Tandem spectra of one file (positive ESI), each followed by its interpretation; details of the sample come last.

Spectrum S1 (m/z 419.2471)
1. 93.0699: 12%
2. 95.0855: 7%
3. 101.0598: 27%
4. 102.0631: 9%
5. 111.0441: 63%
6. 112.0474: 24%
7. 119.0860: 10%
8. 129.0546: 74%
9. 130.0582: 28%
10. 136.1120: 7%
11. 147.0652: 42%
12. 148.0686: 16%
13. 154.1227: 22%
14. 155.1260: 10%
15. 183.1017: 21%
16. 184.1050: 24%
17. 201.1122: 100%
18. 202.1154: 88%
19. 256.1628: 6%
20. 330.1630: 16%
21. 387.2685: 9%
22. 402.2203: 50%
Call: The ion is C20H36NO8+. What was isolated is the M+1 isotope of that ion. Confidence 0.96. Elutes at 711 s.

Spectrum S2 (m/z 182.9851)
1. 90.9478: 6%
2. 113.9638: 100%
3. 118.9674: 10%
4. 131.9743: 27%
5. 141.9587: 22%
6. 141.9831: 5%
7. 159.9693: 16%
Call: Reads as inorganic or metal-containing ion. Confidence 0.80. Elutes at 758 s.

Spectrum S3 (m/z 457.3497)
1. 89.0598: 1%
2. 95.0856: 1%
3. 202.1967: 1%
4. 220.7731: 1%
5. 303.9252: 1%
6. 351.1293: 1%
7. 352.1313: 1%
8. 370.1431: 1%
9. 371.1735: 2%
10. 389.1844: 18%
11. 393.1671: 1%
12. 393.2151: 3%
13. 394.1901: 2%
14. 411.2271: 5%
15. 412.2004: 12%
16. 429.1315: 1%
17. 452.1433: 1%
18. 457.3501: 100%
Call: Tentative composition C24H50NaO6+. Another ion of the same compound would help confirm this. Elutes at 787 s.

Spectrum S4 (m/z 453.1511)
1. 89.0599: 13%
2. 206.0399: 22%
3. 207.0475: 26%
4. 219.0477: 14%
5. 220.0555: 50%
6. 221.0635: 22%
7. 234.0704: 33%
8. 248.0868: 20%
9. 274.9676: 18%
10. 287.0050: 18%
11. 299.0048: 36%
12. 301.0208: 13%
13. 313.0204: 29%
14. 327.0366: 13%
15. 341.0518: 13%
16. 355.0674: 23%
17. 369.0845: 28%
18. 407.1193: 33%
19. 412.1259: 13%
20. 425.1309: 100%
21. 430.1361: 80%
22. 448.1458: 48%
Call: By mass alone: 89.0599 C4H9O2+. No confident formula. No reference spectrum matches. Elutes at 789 s.

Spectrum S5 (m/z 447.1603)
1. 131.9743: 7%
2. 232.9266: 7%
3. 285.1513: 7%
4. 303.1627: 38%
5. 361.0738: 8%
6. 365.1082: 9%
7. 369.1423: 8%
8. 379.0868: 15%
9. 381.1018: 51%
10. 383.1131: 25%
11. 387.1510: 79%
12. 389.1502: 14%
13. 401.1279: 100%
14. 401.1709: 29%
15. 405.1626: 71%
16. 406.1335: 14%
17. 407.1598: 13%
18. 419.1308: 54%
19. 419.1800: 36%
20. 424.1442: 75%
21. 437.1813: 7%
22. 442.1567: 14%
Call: No confident formula. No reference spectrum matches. Elutes at 790 s.

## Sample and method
Source given for the study: environmental samples
Acquired on: Q Exactive
Study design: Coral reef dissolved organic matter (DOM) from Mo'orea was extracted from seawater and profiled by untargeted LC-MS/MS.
Setting: coral reef, Mo'orea
Method: Q Exactive LC-MS/MS, PPL extract
Material: seawater DOM (PPL extract)
Study: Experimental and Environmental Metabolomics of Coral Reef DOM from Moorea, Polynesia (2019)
